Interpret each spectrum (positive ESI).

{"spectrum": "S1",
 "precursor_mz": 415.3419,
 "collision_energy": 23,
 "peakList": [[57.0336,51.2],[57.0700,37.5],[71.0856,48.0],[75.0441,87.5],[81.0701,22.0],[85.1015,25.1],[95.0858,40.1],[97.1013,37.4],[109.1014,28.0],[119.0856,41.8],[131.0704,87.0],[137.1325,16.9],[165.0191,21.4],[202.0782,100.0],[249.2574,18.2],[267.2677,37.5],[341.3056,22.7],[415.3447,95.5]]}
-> No annotation. It comes off at 328 s.

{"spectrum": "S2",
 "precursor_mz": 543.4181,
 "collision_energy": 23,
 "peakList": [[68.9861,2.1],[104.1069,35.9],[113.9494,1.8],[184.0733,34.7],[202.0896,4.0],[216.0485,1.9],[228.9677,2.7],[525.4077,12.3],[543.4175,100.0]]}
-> Neutral losses: H2O to 525.4077. Candidate ion formulas, none certain: C30H59N2O4S+, score 0.82. The first would be C30H58N2O4S as [M+H]+. Under C30H59N2O4S+: fragment formulas: 525.4077 C30H57N2O3S+, 202.0896 C9H16NO2S+, 104.1069 C5H14NO+. It comes off at 325 s.

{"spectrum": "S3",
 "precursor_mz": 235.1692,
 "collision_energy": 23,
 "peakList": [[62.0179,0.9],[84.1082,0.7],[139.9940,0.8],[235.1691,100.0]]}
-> Tentative composition C15H23O2+. Possibly formed in the source. It comes off at 330 s.

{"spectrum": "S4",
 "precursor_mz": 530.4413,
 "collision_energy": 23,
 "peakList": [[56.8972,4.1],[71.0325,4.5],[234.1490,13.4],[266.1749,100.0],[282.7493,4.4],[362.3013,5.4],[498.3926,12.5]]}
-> Tentative composition C30H60NO6+. Estimated probability 0.73. It comes off at 331 s.
Peak assignments: 266.1749 C15H24NO3+; 234.1490 C14H20NO2+

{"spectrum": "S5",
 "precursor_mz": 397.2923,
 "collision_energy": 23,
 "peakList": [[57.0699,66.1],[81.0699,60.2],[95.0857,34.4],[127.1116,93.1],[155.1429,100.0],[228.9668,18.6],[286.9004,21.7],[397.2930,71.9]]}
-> Tentative composition C23H41O5+. Estimated probability 0.73. It comes off at 331 s.
Peak assignments: 397.2930 precursor; 155.1429 C10H19O+; 127.1116 C8H15O+; 95.0857 C7H11+; 81.0699 C6H9+; 57.0699 C4H9+

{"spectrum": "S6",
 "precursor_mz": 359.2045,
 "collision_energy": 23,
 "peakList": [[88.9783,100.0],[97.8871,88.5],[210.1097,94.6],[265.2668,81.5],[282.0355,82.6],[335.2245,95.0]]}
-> Tentative composition C21H28NO4+. The selected precursor is its M+1 isotope peak. The spectrum may be mixed. It comes off at 328 s.

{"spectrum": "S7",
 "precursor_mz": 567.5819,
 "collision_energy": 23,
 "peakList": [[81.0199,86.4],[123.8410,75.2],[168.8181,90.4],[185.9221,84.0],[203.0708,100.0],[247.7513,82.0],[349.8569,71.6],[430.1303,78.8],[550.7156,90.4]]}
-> Likely inorganic or metal-containing ion. Estimated probability 0.65. It comes off at 334 s.

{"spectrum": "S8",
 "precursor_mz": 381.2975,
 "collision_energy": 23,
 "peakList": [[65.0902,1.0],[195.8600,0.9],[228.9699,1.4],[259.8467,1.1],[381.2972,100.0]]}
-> Tentative composition C21H42NaO4+. Another ion of the same compound would help confirm this. It comes off at 331 s.

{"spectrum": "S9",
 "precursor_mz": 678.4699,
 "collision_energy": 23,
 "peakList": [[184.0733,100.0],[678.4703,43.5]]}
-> Tentative composition C35H69NO9P+. Estimated probability 0.52. It comes off at 326 s.
Peak assignments: 678.4703 precursor; 184.0733 C5H15NO4P+

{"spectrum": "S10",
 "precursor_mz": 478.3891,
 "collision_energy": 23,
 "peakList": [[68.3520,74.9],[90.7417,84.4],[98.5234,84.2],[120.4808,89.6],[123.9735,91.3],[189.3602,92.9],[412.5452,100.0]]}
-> The ion is C29H52NO4+. A better scan would help confirm this. Much of the strong signal is not assigned to this ion. It comes off at 332 s.

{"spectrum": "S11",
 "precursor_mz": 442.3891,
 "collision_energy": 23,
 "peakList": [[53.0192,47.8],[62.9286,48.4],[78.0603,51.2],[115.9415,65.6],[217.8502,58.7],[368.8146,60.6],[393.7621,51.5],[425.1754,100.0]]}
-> Tentative composition C26H52NO4+. It comes off at 333 s.

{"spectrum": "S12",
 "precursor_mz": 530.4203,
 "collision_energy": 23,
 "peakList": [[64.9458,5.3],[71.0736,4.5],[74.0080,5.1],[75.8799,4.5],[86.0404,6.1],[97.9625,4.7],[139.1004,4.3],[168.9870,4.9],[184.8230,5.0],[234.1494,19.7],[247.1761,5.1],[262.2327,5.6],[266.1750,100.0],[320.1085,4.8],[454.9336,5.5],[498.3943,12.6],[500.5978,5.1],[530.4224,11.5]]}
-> Candidate ion formulas, none certain: C33H56NO4+, score 0.56. Under C33H56NO4+: peaks explained: 498.3943 C32H52NO3+, 266.1750 C15H24NO3+, 234.1494 C14H20NO2+. The spectrum may be mixed. It comes off at 332 s.

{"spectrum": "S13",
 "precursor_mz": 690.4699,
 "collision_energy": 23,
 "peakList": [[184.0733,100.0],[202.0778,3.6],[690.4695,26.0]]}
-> Tentatively the lipid PS 30:0 (C36H70NO10P, [M+H-H2O]+). Estimated probability 0.62. It comes off at 327 s.
Peak assignments: 690.4695 precursor; 184.0733 C5H15NO4P+

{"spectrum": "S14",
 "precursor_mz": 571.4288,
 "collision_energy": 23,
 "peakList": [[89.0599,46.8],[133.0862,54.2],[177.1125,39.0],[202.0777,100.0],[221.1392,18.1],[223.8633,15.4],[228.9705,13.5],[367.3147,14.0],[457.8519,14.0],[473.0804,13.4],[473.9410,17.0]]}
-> No confident match or formula. It comes off at 328 s.

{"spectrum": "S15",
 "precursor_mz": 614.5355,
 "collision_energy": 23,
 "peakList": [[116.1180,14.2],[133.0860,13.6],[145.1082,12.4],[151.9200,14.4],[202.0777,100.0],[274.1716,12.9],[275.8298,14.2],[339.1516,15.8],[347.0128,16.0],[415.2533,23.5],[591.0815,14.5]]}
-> The ion is C36H72NO6+. A better scan would help confirm this. It comes off at 329 s.

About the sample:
Organism: Homo sapiens
Mass spectrometer: Thermo Orbitrap Exploris 240
Material: cultured fibroblast cells
Treatment: HCMV infection (TB40/E-GFP)
Time: 48 hours post infection
Strain: HFF-hTERT fibroblasts
Sample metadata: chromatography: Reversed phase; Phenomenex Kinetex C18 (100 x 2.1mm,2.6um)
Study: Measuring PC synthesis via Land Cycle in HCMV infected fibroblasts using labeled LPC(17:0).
